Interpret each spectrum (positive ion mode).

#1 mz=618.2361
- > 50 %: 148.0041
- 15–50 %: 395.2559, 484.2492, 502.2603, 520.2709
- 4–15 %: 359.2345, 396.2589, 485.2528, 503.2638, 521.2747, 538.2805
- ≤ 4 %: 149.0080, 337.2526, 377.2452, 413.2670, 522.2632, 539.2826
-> [M+Na]+ of C26H45NO10S2; a weak lead is 3-Sulfocholyltaurine, CC(CCC(=O)NCCS(=O)(=O)O)C1CCC2C3C(O)CC4CC(OS(=O)(=O)O)CCC4(C)C3CC(O)C12C or something close to it. Likely class: Steroids and steroid derivatives. Retention time: 202 s.
Ranked candidates for C26H45NO10S2 [M+Na]+: 14% 3-Sulfocholyltaurine, CC(CCC(=O)NCCS(=O)(=O)O)C1CCC2C3C(O)CC4CC(OS(=O)(=O)O)CCC4(C)C3CC(O)C12C; 9% CC(CCC(=O)NCCS(=O)(=O)O)C1CCC2C3C(OS(=O)(=O)O)CC4CC(O)CCC4(C)C3CC(O)C12C; 7% CC(CCC(=O)NCCS(=O)(=O)O)C1CCC2C3C(OS(=O)(=O)O)C(O)C4CC(O)CCC4(C)C3CCC12C; 70% none of these
Peak formulas, by exact mass: m/z 520.2709 C26H43NNaO6S+ (loss of H2O4S); m/z 538.2805 C26H45NNaO7S+ (loss of SO3)

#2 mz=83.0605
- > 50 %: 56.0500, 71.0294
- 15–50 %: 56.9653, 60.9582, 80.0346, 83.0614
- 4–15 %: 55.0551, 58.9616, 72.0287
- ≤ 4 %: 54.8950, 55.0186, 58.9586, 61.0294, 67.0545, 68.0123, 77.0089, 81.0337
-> Composition C4H7N2+; not identified further. This scan alone may not settle the call. Much of the strong signal is not assigned to this ion. Retention time: 212 s.

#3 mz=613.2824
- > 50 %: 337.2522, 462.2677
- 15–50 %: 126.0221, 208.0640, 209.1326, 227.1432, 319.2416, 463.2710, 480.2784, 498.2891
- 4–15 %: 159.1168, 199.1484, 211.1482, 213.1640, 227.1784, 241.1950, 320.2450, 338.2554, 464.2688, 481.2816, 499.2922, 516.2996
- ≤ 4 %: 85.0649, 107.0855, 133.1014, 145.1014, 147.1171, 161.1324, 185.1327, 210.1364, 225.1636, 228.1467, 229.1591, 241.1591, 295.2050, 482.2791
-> [M+NH4]+ of C26H45NO10S2; a weak lead is 3-Sulfocholyltaurine, CC(CCC(=O)NCCS(=O)(=O)O)C1CCC2C3C(O)CC4CC(OS(=O)(=O)O)CCC4(C)C3CC(O)C12C or something close to it. Likely class: Steroids and steroid derivatives. Retention time: 214 s.
Ranked candidates for C26H45NO10S2 [M+NH4]+: 28% 3-Sulfocholyltaurine, CC(CCC(=O)NCCS(=O)(=O)O)C1CCC2C3C(O)CC4CC(OS(=O)(=O)O)CCC4(C)C3CC(O)C12C; 14% CC(CCC(=O)NCCS(=O)(=O)O)C1CCC2C3C(OS(=O)(=O)O)CC4CC(O)CCC4(C)C3CC(O)C12C; 3% CC(CCC(=O)NCCS(=O)(=O)O)C1CCC2C3C(O)CC4CC(O)CCC4(C)C3CC(OS(=O)(=O)O)C12C (in silico); 55% none of these
Peak formulas, by exact mass: m/z 126.0221 C2H8NO3S+; m/z 159.1168 C12H15+; m/z 199.1484 C15H19+; m/z 208.0640 C7H14NO4S+; m/z 211.1482 C16H19+; m/z 213.1640 C16H21+; m/z 227.1432 C16H19O+; m/z 227.1784 C17H23+; m/z 241.1950 C18H25+; m/z 462.2677 C22H40NO9+; m/z 464.2688 C22H42NO7S+; m/z 480.2784 C22H42NO10+; m/z 516.2996 C26H46NO7S+ (loss of H3NO3S)

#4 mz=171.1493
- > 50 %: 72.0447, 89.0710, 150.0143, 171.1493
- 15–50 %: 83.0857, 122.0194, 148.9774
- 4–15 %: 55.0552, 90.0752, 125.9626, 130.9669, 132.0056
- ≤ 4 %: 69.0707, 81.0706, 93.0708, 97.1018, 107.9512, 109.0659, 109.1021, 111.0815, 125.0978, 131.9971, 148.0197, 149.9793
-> [M+H]+ of C9H18N2O; best candidate, uncertain: 3-Cyclohexyl-1,1-dimethylurea, CN(C)C(=O)NC1CCCCC1. Retention time: 205 s.
Ranked candidates for C9H18N2O [M+H]+: 62% 3-Cyclohexyl-1,1-dimethylurea, CN(C)C(=O)NC1CCCCC1; 38% none of these
Peak formulas, by exact mass: m/z 55.0552 C4H7+; m/z 72.0447 C3H6NO+ (loss of C6H13N); m/z 83.0857 C6H11+ (loss of C3H8N2O); m/z 89.0710 C3H9N2O+ (loss of C6H10); m/z 171.1493 precursor

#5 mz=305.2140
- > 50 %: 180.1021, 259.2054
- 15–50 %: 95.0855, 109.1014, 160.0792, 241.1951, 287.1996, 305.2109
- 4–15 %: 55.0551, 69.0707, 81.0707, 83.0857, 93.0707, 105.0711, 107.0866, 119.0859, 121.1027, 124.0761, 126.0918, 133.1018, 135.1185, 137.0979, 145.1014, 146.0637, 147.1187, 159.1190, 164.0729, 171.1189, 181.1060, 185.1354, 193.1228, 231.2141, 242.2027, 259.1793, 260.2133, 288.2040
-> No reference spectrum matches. No formula scored well. Small ions: 95.0855 C7H11+, 93.0707 C7H9+, 83.0857 C6H11+, 81.0707 C6H9+, 69.0707 C5H9+. Retention time: 208 s.

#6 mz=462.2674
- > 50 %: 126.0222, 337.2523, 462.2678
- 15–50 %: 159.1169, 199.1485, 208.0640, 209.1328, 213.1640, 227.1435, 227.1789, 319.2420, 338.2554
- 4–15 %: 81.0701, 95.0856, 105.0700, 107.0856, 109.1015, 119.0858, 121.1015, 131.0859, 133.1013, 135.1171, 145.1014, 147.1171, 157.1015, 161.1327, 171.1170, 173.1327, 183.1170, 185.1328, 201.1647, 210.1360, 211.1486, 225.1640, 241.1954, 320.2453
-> Best ion formula, uncertain: C26H40NO4S+. Retention time: 220 s.
Peak formulas, by exact mass: m/z 81.0701 C6H9+; m/z 95.0856 C7H11+; m/z 105.0700 C8H9+; m/z 107.0856 C8H11+; m/z 109.1015 C8H13+; m/z 119.0858 C9H11+; m/z 121.1015 C9H13+; m/z 126.0222 C2H8NO3S+; m/z 131.0859 C10H11+; m/z 133.1013 C10H13+; m/z 135.1171 C10H15+; m/z 145.1014 C11H13+; m/z 147.1171 C11H15+; m/z 157.1015 C12H13+; m/z 159.1169 C12H15+; m/z 161.1327 C12H17+; m/z 171.1170 C13H15+; m/z 173.1327 C13H17+; m/z 183.1170 C14H15+; m/z 185.1328 C14H17+; m/z 199.1485 C15H19+; m/z 201.1647 C15H21+; m/z 208.0640 C7H14NO4S+; m/z 209.1328 C16H17+; m/z 211.1486 C16H19+; m/z 213.1640 C16H21+; m/z 225.1640 C17H21+; m/z 227.1435 C16H19O+; m/z 227.1789 C17H23+; m/z 241.1954 C18H25+; m/z 319.2420 C24H31+; m/z 337.2523 C24H33O+; m/z 462.2678 precursor

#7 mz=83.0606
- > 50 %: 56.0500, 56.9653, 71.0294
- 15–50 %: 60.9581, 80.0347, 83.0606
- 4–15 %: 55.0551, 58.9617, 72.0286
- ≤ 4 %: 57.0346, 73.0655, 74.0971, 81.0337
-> Composition C4H7N2+; not identified further. This scan alone may not settle the call. Much of the strong signal is not assigned to this ion. Retention time: 233 s.

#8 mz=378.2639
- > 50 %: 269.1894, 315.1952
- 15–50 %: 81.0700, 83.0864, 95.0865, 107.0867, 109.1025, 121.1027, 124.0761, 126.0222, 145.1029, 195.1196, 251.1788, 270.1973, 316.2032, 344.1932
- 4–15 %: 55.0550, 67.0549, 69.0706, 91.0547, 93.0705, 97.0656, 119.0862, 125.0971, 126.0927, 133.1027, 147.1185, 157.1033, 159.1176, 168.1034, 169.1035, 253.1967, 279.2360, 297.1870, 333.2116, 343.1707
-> Best ion formula, uncertain: C22H36NO4+. Retention time: 232 s.
Peak formulas, by exact mass: m/z 55.0550 C4H7+; m/z 67.0549 C5H7+; m/z 69.0706 C5H9+; m/z 81.0700 C6H9+; m/z 83.0864 C6H11+; m/z 91.0547 C7H7+; m/z 93.0705 C7H9+; m/z 95.0865 C7H11+; m/z 97.0656 C6H9O+; m/z 119.0862 C9H11+; m/z 125.0971 C8H13O+; m/z 159.1176 C12H15+; m/z 251.1788 C19H23+; m/z 253.1967 C19H25+; m/z 269.1894 C19H25O+; m/z 270.1973 C19H26O+•; m/z 297.1870 C20H25O2+ (loss of C2H11NO2); m/z 315.1952 C20H27O3+ (loss of C2H9NO); m/z 316.2032 C20H28O3+•

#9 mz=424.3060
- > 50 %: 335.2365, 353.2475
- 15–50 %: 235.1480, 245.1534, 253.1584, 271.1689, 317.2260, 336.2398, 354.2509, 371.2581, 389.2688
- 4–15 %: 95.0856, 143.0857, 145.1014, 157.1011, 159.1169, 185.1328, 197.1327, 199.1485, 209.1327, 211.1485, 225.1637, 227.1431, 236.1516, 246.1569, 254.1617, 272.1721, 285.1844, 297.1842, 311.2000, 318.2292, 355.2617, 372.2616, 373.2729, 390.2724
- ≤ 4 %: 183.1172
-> [M+NH4]+ of C24H38O5; best candidate, uncertain: 7-Ketodeoxycholic acid, CC(CCC(=O)O)C1CCC2C3C(=O)CC4CC(O)CCC4(C)C3CC(O)C12C. Likely class: Steroids and steroid derivatives. Retention time: 243 s.
Ranked candidates for C24H38O5 [M+NH4]+: 67% 7-Ketodeoxycholic acid, CC(CCC(=O)O)C1CCC2C3C(=O)CC4CC(O)CCC4(C)C3CC(O)C12C; 33% none of these
Peak formulas, by exact mass: m/z 95.0856 C7H11+; m/z 143.0857 C11H11+; m/z 145.1014 C11H13+; m/z 157.1011 C12H13+; m/z 159.1169 C12H15+; m/z 185.1328 C14H17+; m/z 197.1327 C15H17+; m/z 199.1485 C15H19+; m/z 209.1327 C16H17+; m/z 211.1485 C16H19+; m/z 225.1637 C17H21+; m/z 227.1431 C16H19O+; m/z 311.2000 C21H27O2+; m/z 335.2365 C24H31O+ (loss of H11NO4); m/z 353.2475 C24H33O2+ (loss of H9NO3); m/z 371.2581 C24H35O3+ (loss of 2 H2O + NH3); m/z 389.2688 C24H37O4+ (loss of H2O + NH3)

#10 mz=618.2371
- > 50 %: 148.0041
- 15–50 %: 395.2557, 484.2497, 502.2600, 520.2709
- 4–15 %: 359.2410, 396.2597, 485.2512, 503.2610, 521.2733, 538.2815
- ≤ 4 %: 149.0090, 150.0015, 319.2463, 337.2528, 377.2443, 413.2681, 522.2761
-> [M+Na]+ of C26H45NO10S2; a weak lead is 3-Sulfocholyltaurine, CC(CCC(=O)NCCS(=O)(=O)O)C1CCC2C3C(O)CC4CC(OS(=O)(=O)O)CCC4(C)C3CC(O)C12C or something close to it. Likely class: Steroids and steroid derivatives. Retention time: 224 s.
Ranked candidates for C26H45NO10S2 [M+Na]+: 14% 3-Sulfocholyltaurine, CC(CCC(=O)NCCS(=O)(=O)O)C1CCC2C3C(O)CC4CC(OS(=O)(=O)O)CCC4(C)C3CC(O)C12C; 9% CC(CCC(=O)NCCS(=O)(=O)O)C1CCC2C3C(OS(=O)(=O)O)CC4CC(O)CCC4(C)C3CC(O)C12C; 7% CC(CCC(=O)NCCS(=O)(=O)O)C1CCC2C3C(OS(=O)(=O)O)C(O)C4CC(O)CCC4(C)C3CCC12C; 70% none of these
Peak formulas, by exact mass: m/z 148.0041 C2H7NNaO3S+; m/z 520.2709 C26H43NNaO6S+ (loss of H2O4S); m/z 538.2815 C26H45NNaO7S+ (loss of SO3)

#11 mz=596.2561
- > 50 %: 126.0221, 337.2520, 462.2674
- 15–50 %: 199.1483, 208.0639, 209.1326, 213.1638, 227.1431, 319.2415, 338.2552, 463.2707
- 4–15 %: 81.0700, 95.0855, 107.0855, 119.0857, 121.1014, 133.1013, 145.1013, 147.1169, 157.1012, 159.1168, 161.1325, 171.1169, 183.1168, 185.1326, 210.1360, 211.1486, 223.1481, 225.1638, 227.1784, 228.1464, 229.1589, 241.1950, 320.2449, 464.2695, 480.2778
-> [M+H]+ of C26H45NO10S2; a weak lead is 3-Sulfocholyltaurine, CC(CCC(=O)NCCS(=O)(=O)O)C1CCC2C3C(O)CC4CC(OS(=O)(=O)O)CCC4(C)C3CC(O)C12C or something close to it. Likely class: Steroids and steroid derivatives. Retention time: 223 s.
Ranked candidates for C26H45NO10S2 [M+H]+: 40% 3-Sulfocholyltaurine, CC(CCC(=O)NCCS(=O)(=O)O)C1CCC2C3C(O)CC4CC(OS(=O)(=O)O)CCC4(C)C3CC(O)C12C; 13% CC(CCC(=O)NCCS(=O)(=O)O)C1CCC2C3C(OS(=O)(=O)O)CC4CC(O)CCC4(C)C3CC(O)C12C; 6% CC(CCC(=O)NCCS(=O)(=O)O)C1CCC2C3C(OS(=O)(=O)O)C(O)C4CC(O)CCC4(C)C3CCC12C; 41% none of these
Peak formulas, by exact mass: m/z 81.0700 C6H9+; m/z 95.0855 C7H11+; m/z 107.0855 C8H11+; m/z 119.0857 C9H11+; m/z 121.1014 C9H13+; m/z 126.0221 C2H8NO3S+; m/z 133.1013 C10H13+; m/z 145.1013 C11H13+; m/z 147.1169 C11H15+; m/z 157.1012 C12H13+; m/z 159.1168 C12H15+; m/z 161.1325 C12H17+; m/z 171.1169 C13H15+; m/z 183.1168 C14H15+; m/z 185.1326 C14H17+; m/z 199.1483 C15H19+; m/z 208.0639 C7H14NO4S+; m/z 209.1326 C16H17+; m/z 211.1486 C16H19+; m/z 213.1638 C16H21+; m/z 223.1481 C17H19+; m/z 225.1638 C17H21+; m/z 227.1431 C16H19O+; m/z 227.1784 C17H23+; m/z 229.1589 C16H21O+; m/z 241.1950 C18H25+; m/z 319.2415 C24H31+; m/z 337.2520 C24H33O+; m/z 462.2674 C22H40NO9+

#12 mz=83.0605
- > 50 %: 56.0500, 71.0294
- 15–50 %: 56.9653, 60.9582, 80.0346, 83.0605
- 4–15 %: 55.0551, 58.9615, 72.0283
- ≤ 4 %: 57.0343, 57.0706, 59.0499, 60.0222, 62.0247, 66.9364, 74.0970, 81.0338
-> Composition C4H7N2+; not identified further. This scan alone may not settle the call. Much of the strong signal is not assigned to this ion. Retention time: 202 s.

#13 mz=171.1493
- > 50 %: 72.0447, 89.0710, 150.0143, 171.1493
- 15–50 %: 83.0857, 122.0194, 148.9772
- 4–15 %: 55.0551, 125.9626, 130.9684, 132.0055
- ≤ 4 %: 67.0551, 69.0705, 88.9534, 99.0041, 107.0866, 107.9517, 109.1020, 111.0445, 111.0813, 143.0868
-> [M+H]+ of C9H18N2O; best candidate, uncertain: 3-Cyclohexyl-1,1-dimethylurea, CN(C)C(=O)NC1CCCCC1. Retention time: 216 s.
Ranked candidates for C9H18N2O [M+H]+: 62% 3-Cyclohexyl-1,1-dimethylurea, CN(C)C(=O)NC1CCCCC1; 38% none of these
Peak formulas, by exact mass: m/z 55.0551 C4H7+; m/z 72.0447 C3H6NO+ (loss of C6H13N); m/z 83.0857 C6H11+ (loss of C3H8N2O); m/z 89.0710 C3H9N2O+ (loss of C6H10); m/z 171.1493 precursor

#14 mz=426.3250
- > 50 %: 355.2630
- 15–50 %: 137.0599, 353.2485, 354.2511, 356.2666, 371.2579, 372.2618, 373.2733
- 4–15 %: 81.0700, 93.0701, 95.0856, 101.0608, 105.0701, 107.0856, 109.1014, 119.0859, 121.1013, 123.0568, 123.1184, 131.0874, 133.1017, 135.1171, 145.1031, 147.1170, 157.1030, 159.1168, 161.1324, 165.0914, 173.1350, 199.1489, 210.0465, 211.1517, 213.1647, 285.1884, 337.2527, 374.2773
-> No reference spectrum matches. No formula scored well. Small ions: 161.1324 C12H17+, 159.1168 C12H15+, 147.1170 C11H15+, 135.1171 C10H15+, 133.1017 C10H13+, 121.1013 C9H13+, 119.0859 C9H11+, 109.1014 C8H13+, 107.0856 C8H11+, 105.0701 C8H9+, 101.0608 C5H9O2+, 95.0856 C7H11+, 93.0701 C7H9+, 81.0700 C6H9+. Retention time: 227 s.

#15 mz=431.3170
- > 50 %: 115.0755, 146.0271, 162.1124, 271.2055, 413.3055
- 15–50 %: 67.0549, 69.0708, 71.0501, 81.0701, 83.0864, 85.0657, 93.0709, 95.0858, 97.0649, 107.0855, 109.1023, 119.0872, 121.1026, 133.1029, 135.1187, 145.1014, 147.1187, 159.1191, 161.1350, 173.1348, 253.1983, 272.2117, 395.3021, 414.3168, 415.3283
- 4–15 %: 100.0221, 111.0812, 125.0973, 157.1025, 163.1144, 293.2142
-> Composition C27H43O4+; not identified further. This scan alone may not settle the call. Retention time: 227 s.
Peak formulas, by exact mass: m/z 67.0549 C5H7+; m/z 69.0708 C5H9+; m/z 71.0501 C4H7O+; m/z 81.0701 C6H9+; m/z 83.0864 C6H11+; m/z 85.0657 C5H9O+; m/z 93.0709 C7H9+; m/z 95.0858 C7H11+; m/z 97.0649 C6H9O+; m/z 107.0855 C8H11+; m/z 111.0812 C7H11O+; m/z 115.0755 C6H11O2+; m/z 145.1014 C11H13+; m/z 271.2055 C19H27O+; m/z 413.3055 C27H41O3+ (loss of H2O)

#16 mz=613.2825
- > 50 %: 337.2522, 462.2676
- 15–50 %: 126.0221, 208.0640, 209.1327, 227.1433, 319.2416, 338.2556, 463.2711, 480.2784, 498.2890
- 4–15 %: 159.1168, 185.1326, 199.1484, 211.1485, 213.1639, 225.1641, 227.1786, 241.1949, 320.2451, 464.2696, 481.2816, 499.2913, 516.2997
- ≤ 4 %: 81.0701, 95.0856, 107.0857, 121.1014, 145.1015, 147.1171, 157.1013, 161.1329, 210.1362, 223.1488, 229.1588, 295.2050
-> [M+NH4]+ of C26H45NO10S2; a weak lead is 3-Sulfocholyltaurine, CC(CCC(=O)NCCS(=O)(=O)O)C1CCC2C3C(O)CC4CC(OS(=O)(=O)O)CCC4(C)C3CC(O)C12C or something close to it. Likely class: Steroids and steroid derivatives. Retention time: 236 s.
Ranked candidates for C26H45NO10S2 [M+NH4]+: 28% 3-Sulfocholyltaurine, CC(CCC(=O)NCCS(=O)(=O)O)C1CCC2C3C(O)CC4CC(OS(=O)(=O)O)CCC4(C)C3CC(O)C12C; 14% CC(CCC(=O)NCCS(=O)(=O)O)C1CCC2C3C(OS(=O)(=O)O)CC4CC(O)CCC4(C)C3CC(O)C12C; 3% CC(CCC(=O)NCCS(=O)(=O)O)C1CCC2C3C(O)CC4CC(O)CCC4(C)C3CC(OS(=O)(=O)O)C12C (in silico); 55% none of these
Peak formulas, by exact mass: m/z 126.0221 C2H8NO3S+; m/z 159.1168 C12H15+; m/z 185.1326 C14H17+; m/z 199.1484 C15H19+; m/z 208.0640 C7H14NO4S+; m/z 211.1485 C16H19+; m/z 213.1639 C16H21+; m/z 225.1641 C17H21+; m/z 227.1433 C16H19O+; m/z 227.1786 C17H23+; m/z 241.1949 C18H25+; m/z 462.2676 C22H40NO9+; m/z 480.2784 C22H42NO10+; m/z 516.2997 C26H46NO7S+ (loss of H3NO3S)

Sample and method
Organism: Mus musculus
MS platform: Q-Exactive
Preparation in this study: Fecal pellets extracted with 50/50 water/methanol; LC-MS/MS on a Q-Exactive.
Setting: In chamber
Dose: 4 weeks
Treatment: intermittent hypoxia (IHH)
Cage: 9
Extract: 50/50 water/methanol
Medium: high-fat diet
Material: feces
Latitude and longitude as deposited: 32.84 N, 117.26 W
Time: collection 2
Genotype: LDLR knockout
Title: Mouse Fecal Metabolites
